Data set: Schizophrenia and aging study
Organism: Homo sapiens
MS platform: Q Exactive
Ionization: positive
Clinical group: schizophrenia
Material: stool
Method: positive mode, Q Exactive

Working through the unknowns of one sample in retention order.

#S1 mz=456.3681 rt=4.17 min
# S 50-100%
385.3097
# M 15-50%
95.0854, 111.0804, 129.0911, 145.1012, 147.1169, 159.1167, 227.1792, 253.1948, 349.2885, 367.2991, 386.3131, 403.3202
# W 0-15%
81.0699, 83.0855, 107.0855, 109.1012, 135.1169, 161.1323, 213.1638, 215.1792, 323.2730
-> Fragment formulas: 403.3202 C26H43O3+, 385.3097 C26H41O2+, 129.0911 C7H13O2+. Tentatively CC(O)C(O)CCC(C)C1CCC2C3C(O)CC4CC(O)CCC4(C)C3CC(O)C12C or a related isomer (C26H46O5, [M+NH4]+). Class: Steroids and steroid derivatives. (p = 0.52).
Candidates for C26H46O5 [M+NH4]+, with the chance of each: CC(O)C(O)CCC(C)C1CCC2C3C(O)CC4CC(O)CCC4(C)C3CC(O)C12C, p=22%; CC(CCC(O)CCO)C1CCC2C3C(O)CC4CC(O)CCC4(C)C3CC(O)C12C, p=13%; other, p=65%

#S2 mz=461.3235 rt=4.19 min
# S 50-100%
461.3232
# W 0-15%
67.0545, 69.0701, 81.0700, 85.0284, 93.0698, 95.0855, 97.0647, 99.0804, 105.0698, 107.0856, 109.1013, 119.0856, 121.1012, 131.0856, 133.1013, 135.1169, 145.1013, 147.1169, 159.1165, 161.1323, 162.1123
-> Tentatively CC(O)C(O)CCC(C)C1CCC2C3C(O)CC4CC(O)CCC4(C)C3CC(O)C12C or a related isomer (C26H46O5, [M+Na]+). Class: Steroids and steroid derivatives. Another ion of the same compound would help confirm this. (p = 0.51)

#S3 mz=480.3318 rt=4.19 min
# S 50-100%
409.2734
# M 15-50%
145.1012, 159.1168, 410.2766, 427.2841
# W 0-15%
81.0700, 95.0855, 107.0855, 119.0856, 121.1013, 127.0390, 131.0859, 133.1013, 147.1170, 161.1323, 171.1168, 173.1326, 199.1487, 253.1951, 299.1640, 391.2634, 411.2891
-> Ion C27H46NO6+, likely [M+NH4]+ of C27H42O6; structure open. Class: Steroids and steroid derivatives. (p = 0.85)

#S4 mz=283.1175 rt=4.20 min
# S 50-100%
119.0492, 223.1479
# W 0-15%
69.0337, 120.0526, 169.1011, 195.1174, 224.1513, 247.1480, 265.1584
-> Fragment formulas: 169.1011 C13H13+, 119.0492 C8H7O+, 69.0337 C4H5O+. Ion formula probably C14H19O6+. (p = 0.84)

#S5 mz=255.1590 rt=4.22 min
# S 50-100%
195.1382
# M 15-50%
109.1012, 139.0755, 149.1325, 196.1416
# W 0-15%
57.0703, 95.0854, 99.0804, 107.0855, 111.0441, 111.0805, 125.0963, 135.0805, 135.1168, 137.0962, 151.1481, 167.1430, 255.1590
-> Ion C14H23O4+, likely [M+H]+ of C14H22O4; structure open. (p = 0.89)

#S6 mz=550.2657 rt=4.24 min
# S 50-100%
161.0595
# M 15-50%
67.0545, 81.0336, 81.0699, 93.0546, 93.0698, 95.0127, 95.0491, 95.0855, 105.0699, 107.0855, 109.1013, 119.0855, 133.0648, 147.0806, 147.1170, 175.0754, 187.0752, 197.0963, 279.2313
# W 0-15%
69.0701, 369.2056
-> Peaks explained: 161.0595 C10H9O2+, 95.0855 C7H11+. Ion C28H40NO10+, likely [M+NH4]+ of C28H36O10; structure open. (p = 0.74).
Candidates for C28H36O10 [M+NH4]+, with the chance of each: Nomilinic acid, CC(=O)OC(CC(=O)O)C1(C)C(C(C)(C)O)CC(=O)C2(C)C1CCC1(C)C(c3ccoc3)OC(=O)C3OC312, p=34%; CC(=O)OC1CC2C(C)(C)OC(=O)CC(O)C2(C)C2C(O)CC3(C)C(c4ccoc4)OC(=O)C4OC43C12C, p=3%; other, p=63%

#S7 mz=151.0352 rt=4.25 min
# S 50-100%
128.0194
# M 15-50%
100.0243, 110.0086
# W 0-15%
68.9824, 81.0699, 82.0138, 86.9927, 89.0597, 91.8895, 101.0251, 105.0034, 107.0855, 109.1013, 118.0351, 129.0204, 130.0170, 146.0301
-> Probably not a sample metabolite as such: magnesium adduct ion, MgC5H7N2O2+. (p = 0.79)

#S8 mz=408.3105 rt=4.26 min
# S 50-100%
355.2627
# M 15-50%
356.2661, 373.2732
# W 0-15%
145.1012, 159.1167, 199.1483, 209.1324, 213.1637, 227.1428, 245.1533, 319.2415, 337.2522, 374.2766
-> Main product ions: 373.2732 C24H37O3+, 355.2627 C24H35O2+, 337.2522 C24H33O+, 319.2415 C24H31+, 213.1637 C16H21+, 159.1167 C12H15+. Tentatively 7alpha-hydroxy-3-oxo-5beta-cholan-24-oate, CC(CCC(=O)O)C1CCC2C3C(O)CC4CC(=O)CCC4(C)C3CCC12C or a related isomer (C24H38O4, [M+NH4]+). Class: Steroids and steroid derivatives. (p = 0.68).
Candidates for C24H38O4 [M+NH4]+, with the chance of each: Apocholic acid, CC(CCC(=O)O)C1CCC2=C3CCC4CC(O)CCC4(C)C3CC(O)C21C, p=30%; 7alpha-hydroxy-3-oxo-5beta-cholan-24-oate, CC(CCC(=O)O)C1CCC2C3C(O)CC4CC(=O)CCC4(C)C3CCC12C, p=12%; other, p=58%

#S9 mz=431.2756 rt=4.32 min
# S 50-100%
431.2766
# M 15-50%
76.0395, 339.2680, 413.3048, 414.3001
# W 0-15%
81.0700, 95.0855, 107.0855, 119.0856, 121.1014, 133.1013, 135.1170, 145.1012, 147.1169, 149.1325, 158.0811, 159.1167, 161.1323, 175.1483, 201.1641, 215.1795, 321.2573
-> Main product ions: 339.2680 C24H35O+, 201.1641 C15H21+, 161.1323 C12H17+. Ion formula probably C24H40NaO5+. (p = 0.89)

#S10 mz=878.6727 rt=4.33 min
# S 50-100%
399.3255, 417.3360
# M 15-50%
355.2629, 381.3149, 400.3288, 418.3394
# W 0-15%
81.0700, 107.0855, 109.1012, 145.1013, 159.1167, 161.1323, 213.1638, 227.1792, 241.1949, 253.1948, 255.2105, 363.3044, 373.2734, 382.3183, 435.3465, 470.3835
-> Small ions: 161.1323 C12H17+, 159.1167 C12H15+, 145.1013 C11H13+, 109.1012 C8H13+, 81.0700 C6H9+.

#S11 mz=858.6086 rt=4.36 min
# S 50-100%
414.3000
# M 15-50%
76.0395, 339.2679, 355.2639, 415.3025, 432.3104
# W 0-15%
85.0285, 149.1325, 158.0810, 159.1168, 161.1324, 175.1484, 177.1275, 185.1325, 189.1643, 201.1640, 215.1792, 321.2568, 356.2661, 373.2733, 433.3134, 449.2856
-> Ion formula probably C50H84NO10+. Another ion of the same compound would help confirm this. (p = 0.73)

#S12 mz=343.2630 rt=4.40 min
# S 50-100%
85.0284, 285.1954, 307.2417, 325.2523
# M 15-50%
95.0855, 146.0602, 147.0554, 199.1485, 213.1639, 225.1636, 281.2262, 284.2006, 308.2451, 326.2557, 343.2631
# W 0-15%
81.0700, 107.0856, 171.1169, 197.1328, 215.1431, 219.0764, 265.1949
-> Fragment formulas: 325.2523 C23H33O+, 85.0284 C4H5O2+. Ion formula probably C23H35O2+. (p = 0.70)

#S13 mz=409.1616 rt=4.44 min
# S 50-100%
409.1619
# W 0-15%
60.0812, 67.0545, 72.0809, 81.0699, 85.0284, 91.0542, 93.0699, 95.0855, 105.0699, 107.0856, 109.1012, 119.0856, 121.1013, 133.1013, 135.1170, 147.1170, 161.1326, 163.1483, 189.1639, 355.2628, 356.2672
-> Fragment formulas: 189.1639 C14H21+, 133.1013 C10H13+, 119.0856 C9H11+, 81.0699 C6H9+. Ion formula probably C22H26NaO6+. (p = 0.84).
Candidates for C22H26O6 [M+Na]+, with the chance of each: eudesmin, COc1ccc(C2OCC3C(c4ccc(OC)c(OC)c4)OCC23)cc1OC, p=16%; other, p=84%

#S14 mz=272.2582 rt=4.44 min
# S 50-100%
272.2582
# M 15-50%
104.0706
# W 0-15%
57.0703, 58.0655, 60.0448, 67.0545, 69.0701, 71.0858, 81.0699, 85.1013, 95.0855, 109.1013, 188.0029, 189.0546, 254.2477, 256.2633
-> Peaks explained: 104.0706 C4H10NO2+, 60.0448 C2H6NO+, 58.0655 C3H8N+, 57.0703 C4H9+. [M+H]+ of C16H33NO2; probably 2-(Dodecyldimethylammonio)acetate, CCCCCCCCCCCC[N+](C)(C)CC(=O)[O-] or a near isomer. Class: Carboxylic acids and derivatives. (p = 0.80).
Candidates for C16H33NO2 [M+H]+, with the chance of each: 2-(Dodecyldimethylammonio)acetate, CCCCCCCCCCCC[N+](C)(C)CC(=O)[O-], p=80%; other, p=20%

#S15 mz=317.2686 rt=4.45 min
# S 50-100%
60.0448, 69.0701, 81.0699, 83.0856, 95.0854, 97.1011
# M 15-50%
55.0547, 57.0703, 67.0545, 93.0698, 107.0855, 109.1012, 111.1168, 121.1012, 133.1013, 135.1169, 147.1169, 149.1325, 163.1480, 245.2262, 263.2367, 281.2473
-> Main product ions: 97.1011 C7H13+, 83.0856 C6H11+. Composition C18H37O4+; not identified further. Class: Fatty Acyls. (p = 1.00)

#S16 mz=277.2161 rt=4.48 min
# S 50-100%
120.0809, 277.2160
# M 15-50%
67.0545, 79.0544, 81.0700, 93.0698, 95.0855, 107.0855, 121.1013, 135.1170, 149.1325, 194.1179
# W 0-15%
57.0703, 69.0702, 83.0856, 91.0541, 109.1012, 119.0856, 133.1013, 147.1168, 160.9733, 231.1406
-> Small ions: 135.1170 C10H15+, 121.1013 C9H13+, 95.0855 C7H11+, 93.0698 C7H9+, 81.0700 C6H9+.

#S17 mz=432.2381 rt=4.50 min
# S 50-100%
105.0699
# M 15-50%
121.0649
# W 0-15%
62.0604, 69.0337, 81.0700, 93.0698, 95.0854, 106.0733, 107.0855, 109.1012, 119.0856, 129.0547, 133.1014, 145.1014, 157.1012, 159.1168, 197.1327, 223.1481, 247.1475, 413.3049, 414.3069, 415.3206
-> Assigned ions: 197.1327 C15H17+, 121.0649 C8H9O+, 105.0699 C8H9+. Ion formula probably C24H34NO6+. (p = 0.66).
Candidates for C24H30O6 [M+NH4]+, with the chance of each: Cc1ccc(C2OC3COC(c4ccc(C(C)C)cc4)OC3C(C(O)CO)O2)cc1 (in silico), p=9%; CCc1ccc(C2OC3COC(c4ccc(CC)cc4)OC3C(C(O)CO)O2)cc1, p=3%; Cc1ccc(C2OCC3OC(c4ccc(C(C)C)cc4)OC(C(O)CO)C3O2)cc1 (in silico), p=3%; other, p=85%

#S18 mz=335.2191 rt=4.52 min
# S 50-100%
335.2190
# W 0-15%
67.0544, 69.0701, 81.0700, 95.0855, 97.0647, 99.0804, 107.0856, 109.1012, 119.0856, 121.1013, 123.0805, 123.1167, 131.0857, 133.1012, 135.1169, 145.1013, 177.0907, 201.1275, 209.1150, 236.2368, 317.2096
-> Assigned ions: 209.1150 C10H18NaO3+, 95.0855 C7H11+, 81.0700 C6H9+, 67.0544 C5H7+. Ion formula probably C18H32NaO4+. (p = 0.68)

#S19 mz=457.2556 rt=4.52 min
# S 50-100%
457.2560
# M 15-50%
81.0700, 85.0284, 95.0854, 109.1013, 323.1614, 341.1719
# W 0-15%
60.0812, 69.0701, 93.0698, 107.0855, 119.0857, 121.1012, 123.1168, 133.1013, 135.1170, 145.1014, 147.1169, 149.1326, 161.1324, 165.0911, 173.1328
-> Fragments: 95.0854 C7H11+, 85.0284 C4H5O2+, 81.0700 C6H9+. Ion formula probably C25H38NaO6+. (p = 0.69)

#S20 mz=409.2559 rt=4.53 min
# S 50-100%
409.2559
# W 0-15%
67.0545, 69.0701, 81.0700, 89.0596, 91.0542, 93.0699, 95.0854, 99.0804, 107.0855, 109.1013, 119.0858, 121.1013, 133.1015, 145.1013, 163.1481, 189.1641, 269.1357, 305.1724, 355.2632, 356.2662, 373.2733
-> Ion C21H38NaO6+, likely [M+Na]+ of C21H38O6; structure open. Another ion of the same compound would help confirm this. (p = 0.90)

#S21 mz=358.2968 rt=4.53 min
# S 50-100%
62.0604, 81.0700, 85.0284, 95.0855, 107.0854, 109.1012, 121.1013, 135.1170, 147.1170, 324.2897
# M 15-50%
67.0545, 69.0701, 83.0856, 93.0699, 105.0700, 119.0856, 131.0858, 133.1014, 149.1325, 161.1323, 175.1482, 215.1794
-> Small ions: 109.1012 C8H13+, 95.0855 C7H11+, 85.0284 C4H5O2+, 81.0700 C6H9+, 62.0604 C2H8NO+.

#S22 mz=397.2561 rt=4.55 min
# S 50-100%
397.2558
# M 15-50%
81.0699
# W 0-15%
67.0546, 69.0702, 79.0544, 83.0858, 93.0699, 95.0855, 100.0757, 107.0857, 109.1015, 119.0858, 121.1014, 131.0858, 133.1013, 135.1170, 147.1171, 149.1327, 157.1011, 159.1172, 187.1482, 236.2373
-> Ion C20H38NaO6+, likely [M+Na]+ of C20H38O6; structure open. Another ion of the same compound would help confirm this. (p = 0.87)
